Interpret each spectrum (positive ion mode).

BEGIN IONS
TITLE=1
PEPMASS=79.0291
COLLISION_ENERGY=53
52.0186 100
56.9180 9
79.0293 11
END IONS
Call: Ion C4H3N2+, likely [M+H]+ of C4H2N2; structure open. Estimated probability 0.83. RT = 5.7 min.
Peak formulas, by exact mass: 79.0293: precursor | 52.0186: C3H2N+ (loss of HCN)

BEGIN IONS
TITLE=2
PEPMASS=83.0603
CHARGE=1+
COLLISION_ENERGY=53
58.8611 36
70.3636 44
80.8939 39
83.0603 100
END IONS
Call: Composition C4H7N2+; not identified further. A better scan would help confirm this. Much of the strong signal is not assigned to this ion. RT = 5.8 min

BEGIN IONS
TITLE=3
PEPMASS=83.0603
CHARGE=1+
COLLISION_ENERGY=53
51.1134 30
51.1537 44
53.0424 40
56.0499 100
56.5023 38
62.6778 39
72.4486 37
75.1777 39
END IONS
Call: Composition C4H7N2+; not identified further. A better scan would help confirm this. Much of the strong signal is not assigned to this ion. RT = 5.8 min

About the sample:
Sample origin: Mus musculus
MS platform: Thermo Q Exactive Orbitrap
Study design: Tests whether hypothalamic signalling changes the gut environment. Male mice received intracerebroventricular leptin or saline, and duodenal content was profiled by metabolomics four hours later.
Sample: time: 4 h after injection; material: duodenum intestinal content; treatment: intracerebroventricular leptin; dose: 3 µg per mouse; treatment group: Leptin
Data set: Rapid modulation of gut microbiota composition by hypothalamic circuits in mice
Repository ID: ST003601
